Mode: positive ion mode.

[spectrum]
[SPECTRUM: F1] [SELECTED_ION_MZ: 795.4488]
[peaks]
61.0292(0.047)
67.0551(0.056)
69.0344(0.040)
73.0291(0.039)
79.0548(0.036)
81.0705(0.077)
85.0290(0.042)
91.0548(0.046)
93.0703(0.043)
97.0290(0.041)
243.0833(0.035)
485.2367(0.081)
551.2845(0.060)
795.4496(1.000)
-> Best ion formula, uncertain: C40H68NaO14+. Estimated probability 0.59. Collision energy 27.5.
Peak assignments: 61.0292 C2H5O2+; 67.0551 C5H7+; 69.0344 C4H5O+; 73.0291 C3H5O2+; 79.0548 C6H7+; 81.0705 C6H9+; 85.0290 C4H5O2+; 91.0548 C7H7+; 93.0703 C7H9+; 97.0290 C5H5O2+; 243.0833 C9H16NaO6+; 485.2367 C22H38NaO10+; 551.2845 C29H43O10+; 795.4496 C40H68NaO14+ precursor

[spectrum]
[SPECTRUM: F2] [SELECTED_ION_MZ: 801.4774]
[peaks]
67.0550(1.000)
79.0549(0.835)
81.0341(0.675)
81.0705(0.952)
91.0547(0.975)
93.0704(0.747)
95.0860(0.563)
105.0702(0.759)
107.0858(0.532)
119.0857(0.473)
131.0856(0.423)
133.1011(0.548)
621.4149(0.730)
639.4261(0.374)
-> Neutral losses: C6H10O5 to 639.4261, C6H12O6 to 621.4149. Fragments with one fitting formula: 133.1011 C10H13+, 131.0856 C10H11+, 119.0857 C9H11+, 107.0858 C8H11+, 105.0702 C8H9+, 95.0860 C7H11+, 93.0704 C7H9+. No formula scored well. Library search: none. Collision energy 27.5.

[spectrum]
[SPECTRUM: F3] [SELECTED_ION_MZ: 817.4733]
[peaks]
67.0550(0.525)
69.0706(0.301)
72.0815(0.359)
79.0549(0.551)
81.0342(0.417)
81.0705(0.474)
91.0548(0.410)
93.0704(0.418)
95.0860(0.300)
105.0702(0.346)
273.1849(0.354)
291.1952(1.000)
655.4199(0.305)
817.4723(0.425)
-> Neutral losses: C6H10O5 to 655.4199. Fragments with one fitting formula: 105.0702 C8H9+, 95.0860 C7H11+, 93.0704 C7H9+. No formula scored well. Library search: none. Collision energy 27.5.

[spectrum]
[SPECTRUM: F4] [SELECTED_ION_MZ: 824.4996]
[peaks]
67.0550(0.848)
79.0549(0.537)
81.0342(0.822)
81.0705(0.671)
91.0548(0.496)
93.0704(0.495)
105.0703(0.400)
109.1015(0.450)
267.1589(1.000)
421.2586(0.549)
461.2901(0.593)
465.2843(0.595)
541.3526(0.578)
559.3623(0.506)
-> Fragments with one fitting formula: 109.1015 C8H13+, 105.0703 C8H9+. No formula scored well. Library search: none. Collision energy 27.5.

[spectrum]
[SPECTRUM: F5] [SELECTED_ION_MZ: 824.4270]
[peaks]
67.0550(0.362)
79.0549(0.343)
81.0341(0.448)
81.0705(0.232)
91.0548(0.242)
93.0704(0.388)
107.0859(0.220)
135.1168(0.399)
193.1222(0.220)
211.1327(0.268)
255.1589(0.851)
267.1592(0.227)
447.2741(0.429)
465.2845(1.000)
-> Ion C38H66NO18+, likely [M+NH4]+ of C38H62O18; structure open. Estimated probability 0.86. Collision energy 27.5.
Peak assignments: 67.0550 C5H7+; 79.0549 C6H7+; 81.0341 C5H5O+; 81.0705 C6H9+; 91.0548 C7H7+; 93.0704 C7H9+; 107.0859 C8H11+; 135.1168 C10H15+; 193.1222 C12H17O2+; 211.1327 C12H19O3+; 255.1589 C14H23O4+; 267.1592 C15H23O4+; 447.2741 C26H39O6+; 465.2845 C26H41O7+

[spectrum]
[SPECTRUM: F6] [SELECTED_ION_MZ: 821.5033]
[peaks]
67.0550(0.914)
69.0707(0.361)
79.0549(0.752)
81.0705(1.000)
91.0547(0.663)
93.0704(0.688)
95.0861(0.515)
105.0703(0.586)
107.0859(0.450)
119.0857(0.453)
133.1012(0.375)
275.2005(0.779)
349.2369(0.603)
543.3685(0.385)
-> Fragments with one fitting formula: 133.1012 C10H13+, 119.0857 C9H11+, 107.0859 C8H11+, 105.0703 C8H9+. No formula scored well. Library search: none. Collision energy 27.5.

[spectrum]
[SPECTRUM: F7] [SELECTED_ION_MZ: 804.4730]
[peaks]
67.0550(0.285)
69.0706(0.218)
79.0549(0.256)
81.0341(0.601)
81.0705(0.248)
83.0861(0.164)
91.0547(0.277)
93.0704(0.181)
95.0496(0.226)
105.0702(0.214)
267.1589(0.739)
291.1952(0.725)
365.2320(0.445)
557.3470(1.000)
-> Fragments with one fitting formula: 105.0702 C8H9+. No formula scored well. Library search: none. Collision energy 27.5.

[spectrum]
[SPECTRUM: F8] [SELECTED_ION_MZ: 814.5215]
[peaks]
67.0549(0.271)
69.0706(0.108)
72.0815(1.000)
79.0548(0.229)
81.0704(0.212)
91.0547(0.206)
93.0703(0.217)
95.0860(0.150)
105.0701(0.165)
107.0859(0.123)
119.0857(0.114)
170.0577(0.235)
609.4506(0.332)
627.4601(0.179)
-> Fragments with one fitting formula: 119.0857 C9H11+, 107.0859 C8H11+, 105.0701 C8H9+, 95.0860 C7H11+, 93.0703 C7H9+, 91.0547 C7H7+. No formula scored well. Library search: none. Collision energy 27.5.

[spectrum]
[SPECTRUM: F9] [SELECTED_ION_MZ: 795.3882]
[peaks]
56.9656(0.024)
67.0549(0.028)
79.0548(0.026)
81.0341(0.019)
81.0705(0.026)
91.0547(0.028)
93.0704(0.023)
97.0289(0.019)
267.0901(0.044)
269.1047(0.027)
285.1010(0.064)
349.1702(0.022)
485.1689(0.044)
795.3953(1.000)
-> No formula scored well. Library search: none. Collision energy 27.5.

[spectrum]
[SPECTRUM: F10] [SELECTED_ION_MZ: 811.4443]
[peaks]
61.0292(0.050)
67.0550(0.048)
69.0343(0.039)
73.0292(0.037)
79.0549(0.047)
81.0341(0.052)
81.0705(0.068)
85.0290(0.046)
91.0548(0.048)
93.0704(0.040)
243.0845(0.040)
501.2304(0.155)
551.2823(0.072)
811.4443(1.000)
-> Best ion formula, uncertain: C40H68NaO15+. Estimated probability 0.56. Collision energy 27.5.
Peak assignments: 61.0292 C2H5O2+; 67.0550 C5H7+; 69.0343 C4H5O+; 73.0292 C3H5O2+; 79.0549 C6H7+; 81.0341 C5H5O+; 81.0705 C6H9+; 85.0290 C4H5O2+; 91.0548 C7H7+; 93.0704 C7H9+; 243.0845 C9H16NaO6+; 501.2304 C22H38NaO11+; 551.2823 C27H44NaO10+; 811.4443 C40H68NaO15+ precursor

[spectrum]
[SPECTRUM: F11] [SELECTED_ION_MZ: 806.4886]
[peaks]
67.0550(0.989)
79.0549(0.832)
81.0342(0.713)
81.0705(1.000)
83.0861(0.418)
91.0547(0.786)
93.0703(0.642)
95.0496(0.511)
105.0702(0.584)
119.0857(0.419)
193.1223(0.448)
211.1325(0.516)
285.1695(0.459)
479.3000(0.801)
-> Fragments with one fitting formula: 119.0857 C9H11+, 105.0702 C8H9+, 95.0496 C6H7O+, 93.0703 C7H9+. No formula scored well. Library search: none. Collision energy 27.5.

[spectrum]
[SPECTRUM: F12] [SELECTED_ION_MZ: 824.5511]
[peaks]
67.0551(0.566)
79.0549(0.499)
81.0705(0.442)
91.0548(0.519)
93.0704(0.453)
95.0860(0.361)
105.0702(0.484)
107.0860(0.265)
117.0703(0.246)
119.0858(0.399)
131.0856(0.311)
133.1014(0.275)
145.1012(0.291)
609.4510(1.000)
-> Best ion formula, uncertain: C45H78NO12+. Estimated probability 0.51. Collision energy 27.5.
Peak assignments: 67.0551 C5H7+; 79.0549 C6H7+; 81.0705 C6H9+; 91.0548 C7H7+; 93.0704 C7H9+; 95.0860 C7H11+; 105.0702 C8H9+; 107.0860 C8H11+; 117.0703 C9H9+; 119.0858 C9H11+; 131.0856 C10H11+; 133.1014 C10H13+; 145.1012 C11H13+

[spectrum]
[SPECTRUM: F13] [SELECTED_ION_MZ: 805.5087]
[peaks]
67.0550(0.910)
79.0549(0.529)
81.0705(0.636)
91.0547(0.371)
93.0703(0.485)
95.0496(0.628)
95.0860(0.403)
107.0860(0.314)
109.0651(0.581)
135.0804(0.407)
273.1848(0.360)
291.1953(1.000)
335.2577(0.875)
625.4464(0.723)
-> Best ion formula, uncertain: C45H73O12+. Estimated probability 0.53. Collision energy 27.5.
Peak assignments: 67.0550 C5H7+; 79.0549 C6H7+; 81.0705 C6H9+; 91.0547 C7H7+; 93.0703 C7H9+; 95.0496 C6H7O+; 95.0860 C7H11+; 107.0860 C8H11+; 109.0651 C7H9O+; 135.0804 C9H11O+; 273.1848 C18H25O2+; 291.1953 C18H27O3+; 335.2577 C21H35O3+; 625.4464 C39H61O6+

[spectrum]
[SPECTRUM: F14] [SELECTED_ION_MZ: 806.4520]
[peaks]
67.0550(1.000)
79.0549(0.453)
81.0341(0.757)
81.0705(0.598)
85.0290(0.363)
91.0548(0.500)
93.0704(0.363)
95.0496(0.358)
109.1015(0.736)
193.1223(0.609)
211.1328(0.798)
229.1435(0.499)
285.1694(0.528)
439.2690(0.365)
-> Best ion formula, uncertain: C39H68NO16+. Estimated probability 0.77. Collision energy 27.5.
Peak assignments: 67.0550 C5H7+; 79.0549 C6H7+; 81.0341 C5H5O+; 81.0705 C6H9+; 85.0290 C4H5O2+; 91.0548 C7H7+; 93.0704 C7H9+; 95.0496 C6H7O+; 109.1015 C8H13+; 193.1223 C12H17O2+; 211.1328 C12H19O3+; 229.1435 C12H21O4+; 285.1694 C15H25O5+; 439.2690 C24H39O7+

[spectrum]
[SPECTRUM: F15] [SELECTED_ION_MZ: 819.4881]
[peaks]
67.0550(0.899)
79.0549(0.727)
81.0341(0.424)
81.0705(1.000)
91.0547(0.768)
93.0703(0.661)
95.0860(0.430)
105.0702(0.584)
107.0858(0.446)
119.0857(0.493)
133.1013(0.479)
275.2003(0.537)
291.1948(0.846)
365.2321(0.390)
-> Fragments with one fitting formula: 133.1013 C10H13+, 119.0857 C9H11+, 107.0858 C8H11+, 105.0702 C8H9+, 95.0860 C7H11+, 93.0703 C7H9+. No formula scored well. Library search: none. Collision energy 27.5.

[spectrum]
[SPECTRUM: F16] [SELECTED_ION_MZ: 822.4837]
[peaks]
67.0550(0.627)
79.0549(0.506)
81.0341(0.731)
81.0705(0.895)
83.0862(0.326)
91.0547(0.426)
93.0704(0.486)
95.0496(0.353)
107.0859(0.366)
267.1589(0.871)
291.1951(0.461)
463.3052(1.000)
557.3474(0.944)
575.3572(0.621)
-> Fragments with one fitting formula: 107.0859 C8H11+, 95.0496 C6H7O+. No formula scored well. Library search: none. Collision energy 27.5.

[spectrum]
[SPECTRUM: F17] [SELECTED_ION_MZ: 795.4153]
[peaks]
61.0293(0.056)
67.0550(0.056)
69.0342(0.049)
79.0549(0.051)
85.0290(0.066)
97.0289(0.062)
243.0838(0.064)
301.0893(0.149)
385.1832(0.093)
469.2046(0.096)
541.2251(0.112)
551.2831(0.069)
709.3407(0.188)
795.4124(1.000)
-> No formula scored well. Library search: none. Collision energy 27.5.

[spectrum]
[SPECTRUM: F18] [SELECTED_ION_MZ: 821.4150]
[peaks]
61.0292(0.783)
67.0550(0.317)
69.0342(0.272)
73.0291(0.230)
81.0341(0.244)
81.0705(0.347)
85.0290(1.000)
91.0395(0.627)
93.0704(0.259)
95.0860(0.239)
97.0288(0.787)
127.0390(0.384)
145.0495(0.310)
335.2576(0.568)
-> Best ion formula, uncertain: C39H65O18+. Estimated probability 0.56. Collision energy 27.5.
Peak assignments: 61.0292 C2H5O2+; 67.0550 C5H7+; 69.0342 C4H5O+; 73.0291 C3H5O2+; 81.0341 C5H5O+; 81.0705 C6H9+; 85.0290 C4H5O2+; 91.0395 C3H7O3+; 93.0704 C7H9+; 95.0860 C7H11+; 97.0288 C5H5O2+; 127.0390 C6H7O3+; 145.0495 C6H9O4+; 335.2576 C21H35O3+

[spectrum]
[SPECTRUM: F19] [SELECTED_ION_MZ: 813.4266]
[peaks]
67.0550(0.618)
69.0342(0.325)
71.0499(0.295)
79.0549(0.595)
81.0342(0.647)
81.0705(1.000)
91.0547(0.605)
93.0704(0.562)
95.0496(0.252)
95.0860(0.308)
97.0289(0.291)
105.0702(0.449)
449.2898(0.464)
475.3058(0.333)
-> Best ion formula, uncertain: C41H65O16+. Estimated probability 0.82. Collision energy 27.5.
Peak assignments: 67.0550 C5H7+; 69.0342 C4H5O+; 71.0499 C4H7O+; 79.0549 C6H7+; 81.0342 C5H5O+; 81.0705 C6H9+; 91.0547 C7H7+; 93.0704 C7H9+; 95.0496 C6H7O+; 95.0860 C7H11+; 97.0289 C5H5O2+; 105.0702 C8H9+; 449.2898 C26H41O6+; 475.3058 C28H43O6+

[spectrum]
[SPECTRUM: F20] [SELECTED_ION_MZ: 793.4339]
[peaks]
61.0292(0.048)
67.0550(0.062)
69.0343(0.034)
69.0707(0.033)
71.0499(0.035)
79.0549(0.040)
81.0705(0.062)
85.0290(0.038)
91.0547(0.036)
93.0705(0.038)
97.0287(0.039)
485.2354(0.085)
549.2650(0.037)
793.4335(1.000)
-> Best ion formula, uncertain: C40H66NaO14+. Estimated probability 0.63. Collision energy 27.5.
Peak assignments: 61.0292 C2H5O2+; 67.0550 C5H7+; 69.0343 C4H5O+; 69.0707 C5H9+; 71.0499 C4H7O+; 79.0549 C6H7+; 81.0705 C6H9+; 85.0290 C4H5O2+; 91.0547 C7H7+; 93.0705 C7H9+; 97.0287 C5H5O2+; 485.2354 C22H38NaO10+; 793.4335 C40H66NaO14+ precursor

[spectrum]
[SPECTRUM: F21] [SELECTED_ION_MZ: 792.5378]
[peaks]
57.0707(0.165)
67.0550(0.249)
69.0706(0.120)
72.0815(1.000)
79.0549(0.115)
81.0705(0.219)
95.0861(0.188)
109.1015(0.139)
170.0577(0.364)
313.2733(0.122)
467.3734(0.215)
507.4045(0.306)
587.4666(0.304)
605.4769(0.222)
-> Fragments with one fitting formula: 109.1015 C8H13+. No formula scored well. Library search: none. Collision energy 27.5.

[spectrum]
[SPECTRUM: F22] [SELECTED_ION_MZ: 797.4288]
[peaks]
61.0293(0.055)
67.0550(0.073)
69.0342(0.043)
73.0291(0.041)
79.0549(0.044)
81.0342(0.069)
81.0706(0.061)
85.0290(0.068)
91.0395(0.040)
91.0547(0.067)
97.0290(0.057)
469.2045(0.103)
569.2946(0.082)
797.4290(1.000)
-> Best ion formula, uncertain: C39H66NaO15+. Estimated probability 0.56. Collision energy 27.5.
Peak assignments: 61.0293 C2H5O2+; 67.0550 C5H7+; 69.0342 C4H5O+; 73.0291 C3H5O2+; 79.0549 C6H7+; 81.0342 C5H5O+; 81.0706 C6H9+; 85.0290 C4H5O2+; 91.0395 C3H7O3+; 91.0547 C7H7+; 97.0290 C5H5O2+; 469.2045 C21H34NaO10+; 797.4290 C39H66NaO15+ precursor

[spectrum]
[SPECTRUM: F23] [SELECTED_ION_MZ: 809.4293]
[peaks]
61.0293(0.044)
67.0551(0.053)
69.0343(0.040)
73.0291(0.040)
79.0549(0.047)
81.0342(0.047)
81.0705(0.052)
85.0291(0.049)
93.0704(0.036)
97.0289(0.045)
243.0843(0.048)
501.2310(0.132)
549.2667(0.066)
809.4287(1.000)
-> No formula scored well. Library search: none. Collision energy 27.5.

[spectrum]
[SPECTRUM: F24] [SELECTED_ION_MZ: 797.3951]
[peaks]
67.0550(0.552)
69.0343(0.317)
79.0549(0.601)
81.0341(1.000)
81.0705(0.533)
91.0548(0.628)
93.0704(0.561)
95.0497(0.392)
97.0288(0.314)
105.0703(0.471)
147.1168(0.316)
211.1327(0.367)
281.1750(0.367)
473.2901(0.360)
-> Best ion formula, uncertain: C40H61O16+. Estimated probability 0.76. Collision energy 27.5.
Peak assignments: 67.0550 C5H7+; 69.0343 C4H5O+; 79.0549 C6H7+; 81.0341 C5H5O+; 81.0705 C6H9+; 91.0548 C7H7+; 93.0704 C7H9+; 95.0497 C6H7O+; 97.0288 C5H5O2+; 105.0703 C8H9+; 147.1168 C11H15+; 211.1327 C12H19O3+; 281.1750 C16H25O4+; 473.2901 C28H41O6+

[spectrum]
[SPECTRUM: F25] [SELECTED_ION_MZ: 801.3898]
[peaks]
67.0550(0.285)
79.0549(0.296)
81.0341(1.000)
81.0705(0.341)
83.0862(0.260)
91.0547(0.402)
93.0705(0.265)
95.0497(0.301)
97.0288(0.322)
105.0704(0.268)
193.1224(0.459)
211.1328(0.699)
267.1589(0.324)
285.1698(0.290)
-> Best ion formula, uncertain: C39H61O17+. Estimated probability 0.81. Collision energy 27.5.
Peak assignments: 67.0550 C5H7+; 79.0549 C6H7+; 81.0341 C5H5O+; 81.0705 C6H9+; 83.0862 C6H11+; 91.0547 C7H7+; 93.0705 C7H9+; 95.0497 C6H7O+; 97.0288 C5H5O2+; 105.0704 C8H9+; 193.1224 C12H17O2+; 211.1328 C12H19O3+; 267.1589 C15H23O4+; 285.1698 C15H25O5+

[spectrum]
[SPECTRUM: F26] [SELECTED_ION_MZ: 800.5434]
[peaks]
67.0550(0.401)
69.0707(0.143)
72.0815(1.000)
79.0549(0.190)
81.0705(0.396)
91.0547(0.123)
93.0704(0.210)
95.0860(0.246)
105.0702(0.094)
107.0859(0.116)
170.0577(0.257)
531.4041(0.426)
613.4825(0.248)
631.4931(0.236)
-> Fragments with one fitting formula: 107.0859 C8H11+, 105.0702 C8H9+. No formula scored well. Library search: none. Collision energy 27.5.

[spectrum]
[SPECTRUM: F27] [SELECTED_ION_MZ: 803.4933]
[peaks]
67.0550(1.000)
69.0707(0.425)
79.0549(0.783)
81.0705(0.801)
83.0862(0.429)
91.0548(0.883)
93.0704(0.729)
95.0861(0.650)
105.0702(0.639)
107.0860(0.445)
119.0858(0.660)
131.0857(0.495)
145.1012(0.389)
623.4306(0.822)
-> Neutral losses: C6H12O6 to 623.4306. Fragments with one fitting formula: 145.1012 C11H13+, 131.0857 C10H11+, 119.0858 C9H11+, 107.0860 C8H11+, 105.0702 C8H9+. No formula scored well. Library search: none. Collision energy 27.5.

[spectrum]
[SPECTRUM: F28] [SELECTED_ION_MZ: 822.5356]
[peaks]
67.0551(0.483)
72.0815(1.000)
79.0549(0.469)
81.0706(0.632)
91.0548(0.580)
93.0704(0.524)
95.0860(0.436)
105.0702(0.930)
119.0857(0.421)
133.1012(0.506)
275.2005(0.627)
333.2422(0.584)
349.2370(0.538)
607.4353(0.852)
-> Fragments with one fitting formula: 133.1012 C10H13+, 119.0857 C9H11+, 105.0702 C8H9+, 95.0860 C7H11+. No formula scored well. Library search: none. Collision energy 27.5.

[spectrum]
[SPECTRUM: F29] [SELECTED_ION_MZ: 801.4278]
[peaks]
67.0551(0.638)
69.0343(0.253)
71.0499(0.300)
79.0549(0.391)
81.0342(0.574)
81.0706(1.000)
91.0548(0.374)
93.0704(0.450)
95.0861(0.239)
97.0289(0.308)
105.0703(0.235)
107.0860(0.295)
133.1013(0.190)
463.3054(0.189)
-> Fragments with one fitting formula: 133.1013 C10H13+, 107.0860 C8H11+, 105.0703 C8H9+, 97.0289 C5H5O2+. No formula scored well. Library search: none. Collision energy 27.5.

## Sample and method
Source given for the study: Cheniella glauca
Acquired on: Q Exactive
Study: Reference metabolome of Cheniella glauca, several tissues, redundant spectra removed
